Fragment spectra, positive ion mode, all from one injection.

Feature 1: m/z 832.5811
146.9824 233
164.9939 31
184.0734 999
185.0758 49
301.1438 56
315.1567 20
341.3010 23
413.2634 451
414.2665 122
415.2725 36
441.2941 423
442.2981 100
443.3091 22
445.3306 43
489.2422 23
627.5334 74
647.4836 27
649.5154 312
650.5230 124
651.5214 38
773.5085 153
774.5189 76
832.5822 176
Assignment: Losses from the precursor: C3H9N to 773.5085. Ion formula probably C46H84NNaO8P+. Class: Glycerophospholipids. It comes off at 8.4 min.

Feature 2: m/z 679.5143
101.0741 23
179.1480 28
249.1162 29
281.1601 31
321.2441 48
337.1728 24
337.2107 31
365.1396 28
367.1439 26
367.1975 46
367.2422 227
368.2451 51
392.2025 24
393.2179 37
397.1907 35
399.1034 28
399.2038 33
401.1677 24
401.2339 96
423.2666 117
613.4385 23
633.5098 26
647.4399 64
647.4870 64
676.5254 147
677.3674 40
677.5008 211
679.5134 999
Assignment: Losses from the precursor: CH4O to 647.4870, CH2O2 to 633.5098. It comes off at 8.9 min.

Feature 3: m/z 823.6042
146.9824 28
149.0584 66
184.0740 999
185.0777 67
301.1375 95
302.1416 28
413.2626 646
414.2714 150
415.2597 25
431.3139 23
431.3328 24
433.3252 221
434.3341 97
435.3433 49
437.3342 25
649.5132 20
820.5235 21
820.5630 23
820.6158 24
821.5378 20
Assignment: Ion formula probably C47H85NO8P+. It comes off at 8.4 min.

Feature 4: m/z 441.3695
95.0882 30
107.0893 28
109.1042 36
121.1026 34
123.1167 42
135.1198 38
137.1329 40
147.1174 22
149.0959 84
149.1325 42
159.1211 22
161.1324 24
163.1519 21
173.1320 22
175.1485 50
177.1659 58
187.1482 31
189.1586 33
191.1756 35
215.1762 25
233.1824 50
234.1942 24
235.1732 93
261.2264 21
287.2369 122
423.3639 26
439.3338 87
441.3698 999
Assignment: The ion is C30H49O2+. This scan alone may not settle the call. It comes off at 8.0 min.

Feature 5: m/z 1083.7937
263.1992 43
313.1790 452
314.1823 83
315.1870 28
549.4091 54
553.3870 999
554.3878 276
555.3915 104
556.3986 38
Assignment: The ion is C60H116NaO10S2+. This ion alone may not settle the call. Much of the strong signal is not assigned to this ion. It comes off at 8.9 min.

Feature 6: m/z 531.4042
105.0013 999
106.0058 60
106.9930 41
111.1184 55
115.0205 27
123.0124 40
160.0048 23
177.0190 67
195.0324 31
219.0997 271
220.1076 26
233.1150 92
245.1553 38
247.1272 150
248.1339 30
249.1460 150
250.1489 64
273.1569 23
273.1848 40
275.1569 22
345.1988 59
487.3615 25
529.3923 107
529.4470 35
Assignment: Ion formula probably C30H59O5S+. It comes off at 8.8 min.
Ranked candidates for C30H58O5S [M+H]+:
Didodecyl 3,3'-sulphinylbispropionate, CCCCCCCCCCCCOC(=O)CC[S+]([O-])CCC(=O)OCCCCCCCCCCCC (0.44)
CCCCCCCCCCCCOC(=O)CCSCC(O)C(=O)OCCCCCCCCCCCC (0.04)
not listed (0.52)

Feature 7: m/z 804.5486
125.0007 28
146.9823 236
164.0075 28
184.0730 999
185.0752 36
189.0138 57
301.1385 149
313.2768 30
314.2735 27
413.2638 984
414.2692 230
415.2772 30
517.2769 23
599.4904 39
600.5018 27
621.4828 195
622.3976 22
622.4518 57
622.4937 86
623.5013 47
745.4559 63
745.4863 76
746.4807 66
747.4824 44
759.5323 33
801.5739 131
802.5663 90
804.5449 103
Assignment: Likely the lipid PC 38:7 (C46H78NO8P, [M+H]+). This scan alone may not settle the call. It comes off at 8.7 min.

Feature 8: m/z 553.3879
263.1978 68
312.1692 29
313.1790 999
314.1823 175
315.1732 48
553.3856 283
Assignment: Ion C30H58NaO5S+, likely [M+Na]+ of C30H58O5S; structure open. It comes off at 8.8 min.
Ranked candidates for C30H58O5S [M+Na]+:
Didodecyl 3,3'-sulphinylbispropionate, CCCCCCCCCCCCOC(=O)CC[S+]([O-])CCC(=O)OCCCCCCCCCCCC (0.37)
not listed (0.63)

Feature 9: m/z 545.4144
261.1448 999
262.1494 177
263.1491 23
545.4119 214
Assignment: Ion C32H58NaO5+, likely [M+Na]+ of C32H58O5; structure open. It comes off at 8.7 min.
Ranked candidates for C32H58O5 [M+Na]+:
CCCCCCCCCCCCCCCCCC(=O)OC1CCC(C)C23OC(C)C(CC(O)C12C)C3O (in silico) (0.04)
CCCCCCCCCCCCCCCCCC(=O)OC1CCC(O)C2CC(=O)OC(C)CCCCC12 (in silico) (0.03)
CCCCCCCCCCCCCCCCCOC1OC2OC3(C)CCC4C(C)CCC(C1C)C24OO3 (in silico) (0.03)
not listed (0.90)

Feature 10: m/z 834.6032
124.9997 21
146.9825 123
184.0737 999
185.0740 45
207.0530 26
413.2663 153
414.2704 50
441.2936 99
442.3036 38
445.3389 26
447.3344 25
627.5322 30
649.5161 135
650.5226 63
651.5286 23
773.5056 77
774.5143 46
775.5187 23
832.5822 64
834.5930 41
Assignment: Ion C48H85NO8P+, likely [M+H]+ of C48H84NO8P; structure open. It comes off at 8.4 min.

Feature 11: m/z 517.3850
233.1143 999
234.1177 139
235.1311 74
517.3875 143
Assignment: Ion C30H54NaO5+, likely [M+Na]+ of C30H54O5; structure open. It comes off at 8.6 min.

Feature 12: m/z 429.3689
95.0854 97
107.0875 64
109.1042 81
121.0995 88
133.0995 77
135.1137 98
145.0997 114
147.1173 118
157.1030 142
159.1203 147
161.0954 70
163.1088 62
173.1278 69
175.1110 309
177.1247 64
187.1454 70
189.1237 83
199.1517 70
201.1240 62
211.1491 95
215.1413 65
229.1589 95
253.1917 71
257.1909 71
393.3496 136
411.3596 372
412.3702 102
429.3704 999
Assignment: Losses from the precursor: H2O to 411.3596, 2 H2O to 393.3496. Tentatively CCC(CCC(C)C1CCC2C3C(=O)C=C4CC(O)CCC4(C)C3CCC12C)C(C)C or a related isomer (C29H48O2, [M+H]+). It comes off at 8.4 min.
Ranked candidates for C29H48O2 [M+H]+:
CCC(CCC(C)C1CCC2C3C(=O)C=C4CC(O)CCC4(C)C3CCC12C)C(C)C (0.24)
6alpha-hydroxystigmast-4-en-3-one, CCC(CCC(C)C1CCC2C3CC(O)C4=CC(=O)CCC4(C)C3CCC12C)C(C)C (0.10)
CCC(CCC(C)C1CCC2C3C(C=O)=C4CC(O)CCC4(C)C3CCC12C)C(C)C (0.05)
not listed (0.61)

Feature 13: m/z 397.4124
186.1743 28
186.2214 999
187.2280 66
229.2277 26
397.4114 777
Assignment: Ion C25H53N2O+, likely [M+H]+ of C25H52N2O; structure open. This scan alone may not settle the call. It comes off at 8.6 min.
Ranked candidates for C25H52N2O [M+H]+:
1,3-didodecylurea, CCCCCCCCCCCCNC(=O)NCCCCCCCCCCCC (0.37)
not listed (0.63)

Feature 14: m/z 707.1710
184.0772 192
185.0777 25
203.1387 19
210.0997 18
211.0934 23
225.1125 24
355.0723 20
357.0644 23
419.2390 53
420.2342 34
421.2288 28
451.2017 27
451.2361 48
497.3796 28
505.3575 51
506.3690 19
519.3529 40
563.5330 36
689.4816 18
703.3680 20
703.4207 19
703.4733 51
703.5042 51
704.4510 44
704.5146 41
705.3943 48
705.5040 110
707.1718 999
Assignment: Likely siloxane background ion. This scan alone may not settle the call. It comes off at 8.5 min.

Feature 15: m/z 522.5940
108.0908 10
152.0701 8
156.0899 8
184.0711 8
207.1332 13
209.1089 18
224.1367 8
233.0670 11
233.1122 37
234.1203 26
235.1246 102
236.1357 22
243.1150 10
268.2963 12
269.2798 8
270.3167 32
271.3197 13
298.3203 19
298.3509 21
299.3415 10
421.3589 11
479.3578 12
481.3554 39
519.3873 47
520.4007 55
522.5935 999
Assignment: Ion formula probably C36H76N+. This scan alone may not settle the call. It comes off at 8.6 min.

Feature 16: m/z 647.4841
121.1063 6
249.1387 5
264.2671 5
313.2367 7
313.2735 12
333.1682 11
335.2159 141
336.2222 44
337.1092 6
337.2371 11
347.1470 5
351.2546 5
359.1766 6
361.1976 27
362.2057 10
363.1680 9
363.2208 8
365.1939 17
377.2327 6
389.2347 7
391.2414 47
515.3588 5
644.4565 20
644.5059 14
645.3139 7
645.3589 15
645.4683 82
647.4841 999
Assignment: Ion formula probably C37H68NaO7+. It comes off at 8.8 min.

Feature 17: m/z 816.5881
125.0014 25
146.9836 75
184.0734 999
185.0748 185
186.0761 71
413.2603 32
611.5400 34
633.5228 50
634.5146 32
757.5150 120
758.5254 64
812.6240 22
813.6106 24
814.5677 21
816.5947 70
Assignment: Losses from the precursor: C3H9N to 757.5150. Ion formula probably C46H84NNaO7P+. Class: Glycerophospholipids. It comes off at 8.5 min.

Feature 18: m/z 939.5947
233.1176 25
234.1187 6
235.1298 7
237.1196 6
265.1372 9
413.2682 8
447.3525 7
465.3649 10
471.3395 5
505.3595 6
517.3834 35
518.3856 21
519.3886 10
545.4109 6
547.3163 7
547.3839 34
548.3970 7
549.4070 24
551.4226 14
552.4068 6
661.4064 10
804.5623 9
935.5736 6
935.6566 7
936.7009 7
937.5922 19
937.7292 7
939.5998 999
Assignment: A weak lead: PI 42:6, C51H87O13P, [M+H]+. This scan alone may not settle the call. It comes off at 8.6 min.

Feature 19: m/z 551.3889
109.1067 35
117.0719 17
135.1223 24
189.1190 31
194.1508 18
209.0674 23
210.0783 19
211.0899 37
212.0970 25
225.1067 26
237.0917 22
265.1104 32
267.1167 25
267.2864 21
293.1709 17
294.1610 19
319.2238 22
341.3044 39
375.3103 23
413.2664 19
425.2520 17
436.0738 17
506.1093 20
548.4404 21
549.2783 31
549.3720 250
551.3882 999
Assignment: Ion formula probably C30H56NaO7+. This scan alone may not settle the call. It comes off at 8.1 min.

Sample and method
Source given for the study: animalia
Acquired on: maXis
Preparation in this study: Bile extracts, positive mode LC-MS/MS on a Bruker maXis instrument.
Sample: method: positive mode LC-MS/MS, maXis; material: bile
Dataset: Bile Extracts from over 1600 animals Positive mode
